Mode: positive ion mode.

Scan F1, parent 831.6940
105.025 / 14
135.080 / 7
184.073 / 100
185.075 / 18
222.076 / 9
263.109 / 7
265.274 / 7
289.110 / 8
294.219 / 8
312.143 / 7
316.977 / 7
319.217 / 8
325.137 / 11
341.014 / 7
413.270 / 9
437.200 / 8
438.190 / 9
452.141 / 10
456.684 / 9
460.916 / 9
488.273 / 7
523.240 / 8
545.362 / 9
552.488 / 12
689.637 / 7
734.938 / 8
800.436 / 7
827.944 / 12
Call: A weak lead: SM 42:0;O4, C47H97N2O8P, [M+H-H2O]+. Confidence 0.59. RT 6.6 min.
Peaks:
- 222.076: C11H12NO4+
- 135.080: C9H11O+

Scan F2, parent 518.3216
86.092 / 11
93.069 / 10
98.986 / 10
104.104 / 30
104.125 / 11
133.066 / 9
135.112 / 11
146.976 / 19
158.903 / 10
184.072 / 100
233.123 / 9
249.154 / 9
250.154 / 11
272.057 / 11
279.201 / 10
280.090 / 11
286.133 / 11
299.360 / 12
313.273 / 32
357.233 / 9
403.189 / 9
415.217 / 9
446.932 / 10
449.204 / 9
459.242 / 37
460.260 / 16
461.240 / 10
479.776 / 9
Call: Ion formula probably C24H50NNaO7P+. RT 6.7 min.

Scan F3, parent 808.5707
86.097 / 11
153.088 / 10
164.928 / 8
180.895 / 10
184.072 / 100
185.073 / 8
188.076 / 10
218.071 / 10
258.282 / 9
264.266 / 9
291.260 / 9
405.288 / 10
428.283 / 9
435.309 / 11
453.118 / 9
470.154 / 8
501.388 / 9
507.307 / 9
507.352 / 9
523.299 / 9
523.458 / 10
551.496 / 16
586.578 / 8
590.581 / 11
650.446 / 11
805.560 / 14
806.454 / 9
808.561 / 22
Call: Likely formula C42H82NO11P ([M+H]+, ion C42H83NO11P+). Class: Glycerophospholipids. Confidence 0.81. RT 7.8 min.
Peaks:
- 808.561: C42H83NO11P+ (precursor)
- 586.578: C36H76NO4+
- 507.307: C25H48O8P+
- 435.309: C26H43O5+
- 86.097: C5H12N+
Ranked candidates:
- CCCCCCCCCCCCCCCC(=O)OCC(COP(=O)([O-])OCC[N+](C)(C)C)OC(=O)CCCCCCCC1OOC(CCCCCCCC)O1 as [M+H]+: 0.44
- CCCCCCCCCCCCCCCC(=O)OCC(COP(=O)(O)OCC[N+](C)(C)C)OC(=O)CCCCCCCC1OOOC1CCCCCCCC as [M]+: 0.08
- not listed: 0.48

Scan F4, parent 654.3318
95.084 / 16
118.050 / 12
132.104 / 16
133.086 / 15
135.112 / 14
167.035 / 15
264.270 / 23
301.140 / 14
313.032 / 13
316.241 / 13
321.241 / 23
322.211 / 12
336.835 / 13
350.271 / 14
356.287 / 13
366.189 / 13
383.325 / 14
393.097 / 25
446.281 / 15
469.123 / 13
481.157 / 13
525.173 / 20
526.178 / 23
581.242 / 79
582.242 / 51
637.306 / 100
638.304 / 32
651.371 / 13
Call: Ion formula probably C33H54NO8P2+. This spectrum alone may not be enough to confirm it. RT 8.3 min.

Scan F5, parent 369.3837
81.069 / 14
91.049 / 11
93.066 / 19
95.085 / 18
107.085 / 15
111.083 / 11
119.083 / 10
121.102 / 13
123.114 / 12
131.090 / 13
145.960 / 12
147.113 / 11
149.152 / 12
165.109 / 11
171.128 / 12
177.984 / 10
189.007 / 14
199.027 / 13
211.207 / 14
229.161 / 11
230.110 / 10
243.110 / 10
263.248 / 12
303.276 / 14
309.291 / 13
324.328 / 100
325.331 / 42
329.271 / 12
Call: Ion formula probably C23H49N2O+. Some main peaks are unassigned, so the spectrum may be mixed. RT 8.4 min.

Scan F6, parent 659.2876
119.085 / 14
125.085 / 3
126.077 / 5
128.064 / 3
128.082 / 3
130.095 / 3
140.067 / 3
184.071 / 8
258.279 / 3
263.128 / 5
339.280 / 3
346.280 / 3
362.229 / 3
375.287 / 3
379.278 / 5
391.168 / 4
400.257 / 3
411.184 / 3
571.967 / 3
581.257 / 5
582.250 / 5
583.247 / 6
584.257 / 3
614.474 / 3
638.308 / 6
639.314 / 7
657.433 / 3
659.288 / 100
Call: Losses from the precursor: C2H5NO2 to 584.257. By mass alone: 119.085 C9H11+. RT 8.7 min.

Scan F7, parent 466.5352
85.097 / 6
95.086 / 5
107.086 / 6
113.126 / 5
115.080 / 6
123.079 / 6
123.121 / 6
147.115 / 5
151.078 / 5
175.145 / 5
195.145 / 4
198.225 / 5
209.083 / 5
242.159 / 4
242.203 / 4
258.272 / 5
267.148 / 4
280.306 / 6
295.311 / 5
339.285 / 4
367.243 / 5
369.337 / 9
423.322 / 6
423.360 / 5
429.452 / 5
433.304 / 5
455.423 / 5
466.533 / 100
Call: Ion formula probably C32H68N+. This scan alone may not settle the call. RT 9.3 min.

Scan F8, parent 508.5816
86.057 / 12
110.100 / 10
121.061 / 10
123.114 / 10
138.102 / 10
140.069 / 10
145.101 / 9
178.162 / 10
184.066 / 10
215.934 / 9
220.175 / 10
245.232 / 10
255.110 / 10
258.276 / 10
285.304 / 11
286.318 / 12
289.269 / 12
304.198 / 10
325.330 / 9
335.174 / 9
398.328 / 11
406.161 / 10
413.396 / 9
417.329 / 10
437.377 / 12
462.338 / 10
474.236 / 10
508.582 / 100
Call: Ion formula probably C35H74N+. This scan alone may not settle the call. Some main peaks are unassigned, so the spectrum may be mixed. RT 9.4 min.

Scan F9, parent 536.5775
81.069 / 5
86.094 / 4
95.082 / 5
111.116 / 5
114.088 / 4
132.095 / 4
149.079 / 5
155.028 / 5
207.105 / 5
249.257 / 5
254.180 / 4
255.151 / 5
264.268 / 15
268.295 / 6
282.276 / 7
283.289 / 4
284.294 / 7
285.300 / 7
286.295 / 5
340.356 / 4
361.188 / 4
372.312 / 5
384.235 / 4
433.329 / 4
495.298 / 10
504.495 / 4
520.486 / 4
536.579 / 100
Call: Ion formula probably C36H74NO+. This scan alone may not settle the call. RT 10.0 min.

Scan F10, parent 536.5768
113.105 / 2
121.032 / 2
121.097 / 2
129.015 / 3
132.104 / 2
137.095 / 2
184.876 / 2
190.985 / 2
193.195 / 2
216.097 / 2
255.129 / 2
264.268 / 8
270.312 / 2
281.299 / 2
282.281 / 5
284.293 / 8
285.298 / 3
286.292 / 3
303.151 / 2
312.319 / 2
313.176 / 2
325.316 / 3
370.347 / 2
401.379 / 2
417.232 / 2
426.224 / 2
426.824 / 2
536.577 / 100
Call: Ion formula probably C36H74NO+. RT 10.2 min.

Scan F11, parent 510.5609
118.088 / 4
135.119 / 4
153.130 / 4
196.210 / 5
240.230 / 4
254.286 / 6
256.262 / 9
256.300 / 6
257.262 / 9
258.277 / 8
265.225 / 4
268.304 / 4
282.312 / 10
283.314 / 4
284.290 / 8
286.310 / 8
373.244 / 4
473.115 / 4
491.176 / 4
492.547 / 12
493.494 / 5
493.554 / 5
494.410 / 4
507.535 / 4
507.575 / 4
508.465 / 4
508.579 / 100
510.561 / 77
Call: Ion formula probably C34H72NO+. RT 10.5 min.

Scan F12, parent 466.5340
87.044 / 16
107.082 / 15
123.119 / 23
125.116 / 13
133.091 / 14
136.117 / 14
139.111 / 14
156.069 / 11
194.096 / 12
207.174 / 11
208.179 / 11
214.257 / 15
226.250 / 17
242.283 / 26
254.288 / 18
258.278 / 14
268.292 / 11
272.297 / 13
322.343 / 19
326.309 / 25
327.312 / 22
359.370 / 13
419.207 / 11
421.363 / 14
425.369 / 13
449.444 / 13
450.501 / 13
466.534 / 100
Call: Ion formula probably C32H68N+. Some main peaks are unassigned, so the spectrum may be mixed. RT 10.8 min.

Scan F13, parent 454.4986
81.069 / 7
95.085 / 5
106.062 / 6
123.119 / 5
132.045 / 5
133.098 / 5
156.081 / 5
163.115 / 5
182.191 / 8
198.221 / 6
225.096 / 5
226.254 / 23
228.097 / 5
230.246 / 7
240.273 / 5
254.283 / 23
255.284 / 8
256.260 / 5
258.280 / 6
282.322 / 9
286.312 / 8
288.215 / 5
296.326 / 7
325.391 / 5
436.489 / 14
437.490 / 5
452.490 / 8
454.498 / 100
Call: Ion formula probably C30H64NO+. RT 11.0 min.

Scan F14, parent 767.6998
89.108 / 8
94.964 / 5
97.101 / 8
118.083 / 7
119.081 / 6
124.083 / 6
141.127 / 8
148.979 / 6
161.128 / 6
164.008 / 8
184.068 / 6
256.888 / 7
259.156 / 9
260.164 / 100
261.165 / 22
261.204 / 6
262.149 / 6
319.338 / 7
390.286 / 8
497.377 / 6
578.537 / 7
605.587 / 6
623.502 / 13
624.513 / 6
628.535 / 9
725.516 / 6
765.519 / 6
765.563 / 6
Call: By mass alone: 119.081 C4H11N2O2+, 97.101 C7H13+, 89.108 C4H13N2+. RT 11.9 min.

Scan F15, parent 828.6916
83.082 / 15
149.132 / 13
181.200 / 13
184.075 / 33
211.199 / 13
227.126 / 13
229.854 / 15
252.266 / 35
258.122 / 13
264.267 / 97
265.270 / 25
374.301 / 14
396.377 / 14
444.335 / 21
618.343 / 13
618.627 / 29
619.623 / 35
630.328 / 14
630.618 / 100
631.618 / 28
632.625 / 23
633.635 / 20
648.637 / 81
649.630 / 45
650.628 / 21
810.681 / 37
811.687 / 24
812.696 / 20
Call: Losses from the precursor: H2O to 810.681. By mass alone: 149.132 C11H17+. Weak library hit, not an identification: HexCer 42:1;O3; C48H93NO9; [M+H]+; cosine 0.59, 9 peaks. RT 11.9 min.

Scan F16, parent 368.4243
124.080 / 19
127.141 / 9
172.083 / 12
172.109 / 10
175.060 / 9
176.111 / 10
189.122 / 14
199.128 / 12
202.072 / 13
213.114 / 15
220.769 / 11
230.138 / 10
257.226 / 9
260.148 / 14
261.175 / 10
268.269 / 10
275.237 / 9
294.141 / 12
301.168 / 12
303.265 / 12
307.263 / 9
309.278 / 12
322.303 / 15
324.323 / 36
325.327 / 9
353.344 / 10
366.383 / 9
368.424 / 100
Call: Ion formula probably C25H54N+. Some main peaks are unassigned, so the spectrum may be mixed. RT 13.1 min.

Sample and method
Source given for the study: Pseudomonas aeruginosa group
Instrument: maXis
Sample metadata: health: cystic fibrosis; material: sputum culture in artificial CF medium; setting: pH 5
Study: WinCF pH Experiments
Repository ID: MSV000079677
